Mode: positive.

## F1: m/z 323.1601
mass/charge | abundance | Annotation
124.0763 | 38 | C7H10NO+
136.0757 | 31 | C8H10NO+
164.0706 | 94 | C9H10NO2+
165.0744 | 12 | 
182.0818 | 100 | C9H12NO3+
183.0844 | 7 | 
Call: Ion formula probably C16H23N2O5+. Confidence 0.51. Retention time: 168 s.

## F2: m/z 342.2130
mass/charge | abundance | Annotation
87.0441 | 100 | C4H7O2+
88.0504 | 6 | 
103.0749 | 4 | C5H11O2+
133.0867 | 22 | C6H13O3+
138.0555 | 4 | 
175.0969 | 5 | C8H15O4+
177.1099 | 8 | 
185.0696 | 5 | 
235.1400 | 4 | 
239.1149 | 4 | 
239.1514 | 5 | 
278.1932 | 5 | 
282.1538 | 5 | C11H24NO7+ (C3H8O lost)
283.1785 | 6 | 
297.1196 | 9 | 
325.1878 | 40 | 
326.2012 | 7 | 
Call: Likely formula C14H28O8 ([M+NH4]+, ion C14H32NO8+). A better scan would help confirm this. Confidence 0.93. Retention time: 162 s.
Possible structures for C14H28O8 [M+NH4]+ (probability): formylmethyl hexaethylene glycol, O=CCOCCOCCOCCOCCOCCOCCO (0.07); 1,4,7,10,13,16-hexaoxacycloicosane-18,19-diol, OC1COCCOCCOCCOCCOCCOCC1O (0.03); CC(=O)OCCOCCOCCOCCOCCOCCO (in silico) (0.03); something else (0.87)

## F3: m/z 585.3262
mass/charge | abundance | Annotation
86.0978 | 8 | 
116.0712 | 8 | C5H10NO2+
131.0838 | 4 | 
136.0788 | 5 | 
138.0602 | 5 | 
147.0719 | 4 | 
155.0796 | 4 | 
171.1173 | 7 | C13H15+
181.0904 | 5 | 
183.1475 | 4 | 
187.1505 | 4 | 
209.0977 | 4 | 
211.1188 | 5 | C9H15N4O2+
228.1331 | 11 | C8H16N6O2+•
229.1213 | 6 | 
229.1539 | 87 | C11H21N2O3+
230.1601 | 22 | 
244.1245 | 5 | C5H18N5O6+
271.1868 | 4 | C11H23N6O2+
285.1260 | 4 | 
285.1495 | 4 | C18H21O3+
294.1786 | 4 | 
296.1618 | 5 | 
329.1782 | 9 | C9H25N6O7+
340.1806 | 4 | 
341.1546 | 5 | C12H25N2O9+
357.1745 | 17 | 
367.1348 | 4 | C14H19N6O6+
371.1866 | 4 | 
427.1583 | 4 | C16H23N6O8+
454.2368 | 5 | 
515.1815 | 4 | 
515.7886 | 5 | 
582.2752 | 5 | 
583.2301 | 5 | 
585.3235 | 100 | C26H45N6O9+ precursor
Call: Likely formula C26H44N6O9 ([M+H]+, ion C26H45N6O9+). Class: Polypeptides. A better scan would help confirm this. Confidence 0.89. Retention time: 161 s.

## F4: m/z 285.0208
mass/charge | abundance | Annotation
92.0496 | 17 | C6H6N+ (*c1ccc(N)cc1)
108.0454 | 21 | 
109.0490 | 4 | 
156.0105 | 100 | 
157.0173 | 7 | 
285.0227 | 46 | C10H10ClN4O2S+ precursor
Call: Likely Sulfachloropyridazine, Nc1ccc(S(=O)(=O)Nc2ccc(Cl)nn2)cc1 (C10H9ClN4O2S, [M+H]+). Class: Benzene and substituted derivatives. Confidence 0.89. Retention time: 168 s.
Possible structures for C10H9ClN4O2S [M+H]+ (probability): Sulfachloropyridazine, Nc1ccc(S(=O)(=O)Nc2ccc(Cl)nn2)cc1 (0.89); Sulfaclozine, Nc1ccc(S(=O)(=O)Nc2cncc(Cl)n2)cc1 (0.04); something else (0.07)

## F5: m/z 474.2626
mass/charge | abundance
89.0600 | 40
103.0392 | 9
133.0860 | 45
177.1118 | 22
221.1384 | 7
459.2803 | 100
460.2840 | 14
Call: Low-mass fragments fit 133.0860 C6H13O3+, 103.0392 C4H7O3+, 89.0600 C4H9O2+. Possible markers: 133.0860 (polyethylene glycol unit), 89.0600 (polyethylene glycol unit). No formula scored well. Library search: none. Retention time: 166 s.

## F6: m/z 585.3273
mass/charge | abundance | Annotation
86.0974 | 9 | C5H12N+
132.1028 | 6 | C6H14NO2+
133.0886 | 4 | 
171.1136 | 14 | C8H15N2O2+
181.0957 | 4 | 
187.0763 | 4 | C12H11O2+
201.1275 | 6 | C14H17O+
209.0872 | 4 | C5H13N4O5+
227.1090 | 4 | 
228.1329 | 11 | C8H16N6O2+•
229.1550 | 87 | C11H21N2O3+
230.1602 | 10 | 
231.1592 | 4 | 
244.0945 | 5 | 
294.1790 | 5 | 
311.1744 | 4 | 
329.1851 | 5 | C19H25N2O3+
357.1755 | 7 | C15H25N4O6+
358.1721 | 11 | C14H24N5O6+
405.1970 | 4 | C16H29N4O8+
408.2220 | 4 | C18H34NO9+
472.2392 | 4 | C20H34N5O8+
504.2211 | 4 | 
542.0751 | 4 | 
583.2812 | 5 | 
585.3250 | 100 | C26H45N6O9+ precursor
Call: Likely formula C26H44N6O9 ([M+H]+, ion C26H45N6O9+). Class: Polypeptides. A better scan would help confirm this. Confidence 0.89. Retention time: 162 s.

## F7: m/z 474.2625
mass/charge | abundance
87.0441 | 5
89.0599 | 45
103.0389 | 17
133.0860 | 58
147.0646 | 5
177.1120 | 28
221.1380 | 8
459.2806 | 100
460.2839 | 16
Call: Low-mass fragments fit 133.0860 C6H13O3+, 103.0389 C4H7O3+, 89.0599 C4H9O2+. Possible markers: 133.0860 (polyethylene glycol unit), 89.0599 (polyethylene glycol unit). No formula scored well. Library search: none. Retention time: 167 s.

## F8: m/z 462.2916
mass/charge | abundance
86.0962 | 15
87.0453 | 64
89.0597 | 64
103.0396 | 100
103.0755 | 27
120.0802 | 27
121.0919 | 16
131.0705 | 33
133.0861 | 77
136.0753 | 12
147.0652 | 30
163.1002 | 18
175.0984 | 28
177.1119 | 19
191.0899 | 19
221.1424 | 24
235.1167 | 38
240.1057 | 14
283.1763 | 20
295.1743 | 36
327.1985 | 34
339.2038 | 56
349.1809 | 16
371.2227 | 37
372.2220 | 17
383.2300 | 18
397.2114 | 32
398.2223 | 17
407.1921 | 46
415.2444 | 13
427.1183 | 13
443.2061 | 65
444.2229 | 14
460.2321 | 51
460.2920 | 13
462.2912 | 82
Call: Ion formula probably C19H44NO11+. Retention time: 162 s.

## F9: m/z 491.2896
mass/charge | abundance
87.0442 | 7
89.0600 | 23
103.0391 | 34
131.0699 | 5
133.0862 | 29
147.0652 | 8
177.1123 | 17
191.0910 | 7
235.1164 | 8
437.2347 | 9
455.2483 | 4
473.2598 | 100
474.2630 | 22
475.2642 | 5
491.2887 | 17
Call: Low-mass fragments fit 133.0862 C6H13O3+, 103.0391 C4H7O3+, 89.0600 C4H9O2+, 87.0442 C4H7O2+. Possible markers: 133.0862 (polyethylene glycol unit), 89.0600 (polyethylene glycol unit). No formula scored well. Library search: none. Retention time: 167 s.

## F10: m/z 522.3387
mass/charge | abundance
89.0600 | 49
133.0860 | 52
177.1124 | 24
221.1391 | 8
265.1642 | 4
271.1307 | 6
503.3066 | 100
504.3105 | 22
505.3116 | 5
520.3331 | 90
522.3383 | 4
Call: Low-mass fragments fit 133.0860 C6H13O3+, 89.0600 C4H9O2+. Possible markers: 133.0860 (polyethylene glycol unit), 89.0600 (polyethylene glycol unit). No formula scored well. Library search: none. Retention time: 169 s.

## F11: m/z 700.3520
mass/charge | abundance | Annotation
132.1005 | 5 | 
187.0735 | 5 | C8H7N6+
201.1238 | 38 | C9H17N2O3+
202.1264 | 4 | 
209.0940 | 4 | 
229.1192 | 15 | 
229.1540 | 100 | C11H21N2O3+
230.1584 | 13 | 
244.0929 | 15 | C9H14N3O5+
285.1445 | 6 | C13H21N2O5+
286.1379 | 5 | 
343.1595 | 13 | C13H27O10+
444.2069 | 5 | 
472.2032 | 25 | C19H30N5O9+
473.2153 | 5 | 
700.3515 | 84 | C30H50N7O12+ precursor
Call: Ion formula probably C30H50N7O12+. Confidence 0.69. Retention time: 170 s.

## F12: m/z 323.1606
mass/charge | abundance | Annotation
124.0760 | 31 | C7H10NO+
136.0762 | 34 | C8H10NO+
164.0710 | 78 | C9H10NO2+
165.0737 | 6 | 
182.0813 | 100 | C9H12NO3+
183.0849 | 9 | 
Call: Ion formula probably C16H23N2O5+. Confidence 0.51. Retention time: 169 s.

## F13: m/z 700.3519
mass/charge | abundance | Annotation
181.0956 | 4 | 
201.1235 | 28 | C9H17N2O3+
202.1255 | 5 | 
229.1201 | 19 | C11H13N6+
229.1543 | 100 | C11H21N2O3+
230.1606 | 6 | 
244.0937 | 15 | 
286.1425 | 7 | 
343.1599 | 9 | 
444.2069 | 7 | 
472.2041 | 21 | C19H30N5O9+
473.2099 | 5 | 
700.3491 | 70 | C30H50N7O12+ precursor
Call: Ion formula probably C30H50N7O12+. Confidence 0.69. Retention time: 169 s.

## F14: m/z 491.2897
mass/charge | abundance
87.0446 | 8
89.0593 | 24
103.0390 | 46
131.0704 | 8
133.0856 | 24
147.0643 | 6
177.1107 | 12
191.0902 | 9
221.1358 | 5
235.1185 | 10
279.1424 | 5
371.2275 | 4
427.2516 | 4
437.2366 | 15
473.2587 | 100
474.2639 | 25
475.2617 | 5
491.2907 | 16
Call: Low-mass fragments fit 131.0704 C6H11O3+, 103.0390 C4H7O3+, 89.0593 C4H9O2+, 87.0446 C4H7O2+. Possible markers: 89.0593 (polyethylene glycol unit). No formula scored well. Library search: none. Retention time: 168 s.

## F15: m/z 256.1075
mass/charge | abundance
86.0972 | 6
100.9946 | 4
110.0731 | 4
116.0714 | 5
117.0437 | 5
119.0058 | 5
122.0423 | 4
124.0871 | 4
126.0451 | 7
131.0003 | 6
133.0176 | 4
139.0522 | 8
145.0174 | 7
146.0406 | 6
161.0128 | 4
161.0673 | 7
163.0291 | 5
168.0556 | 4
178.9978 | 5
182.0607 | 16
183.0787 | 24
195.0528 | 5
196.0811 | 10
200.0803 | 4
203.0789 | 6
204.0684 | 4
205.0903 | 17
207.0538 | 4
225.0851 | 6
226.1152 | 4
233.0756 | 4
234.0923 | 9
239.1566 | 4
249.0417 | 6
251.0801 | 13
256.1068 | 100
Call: Low-mass fragments fit 168.0556 C10H6N3+, 124.0871 C6H10N3+, 86.0972 C5H12N+. Possible markers: 86.0972 (leucine or isoleucine immonium). No formula scored well. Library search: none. Retention time: 166 s.

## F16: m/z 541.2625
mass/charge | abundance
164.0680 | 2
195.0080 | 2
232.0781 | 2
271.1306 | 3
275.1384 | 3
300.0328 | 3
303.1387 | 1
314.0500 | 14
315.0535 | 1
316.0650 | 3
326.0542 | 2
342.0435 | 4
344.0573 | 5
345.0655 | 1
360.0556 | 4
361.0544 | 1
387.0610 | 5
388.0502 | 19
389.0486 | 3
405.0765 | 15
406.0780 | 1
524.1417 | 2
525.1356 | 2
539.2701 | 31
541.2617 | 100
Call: Ion formula probably C22H46KO12+. A better scan would help confirm this. Retention time: 170 s.

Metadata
Source: Homo sapiens
Mass spectrometer: maXis
Study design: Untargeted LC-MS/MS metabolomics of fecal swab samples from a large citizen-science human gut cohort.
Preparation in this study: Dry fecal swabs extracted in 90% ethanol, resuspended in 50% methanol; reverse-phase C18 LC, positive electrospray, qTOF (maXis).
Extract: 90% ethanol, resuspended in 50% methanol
Material: feces
Clinical group: unhealthy (not otherwise specified)
Data set: AmericanGut3K dataset
MassIVE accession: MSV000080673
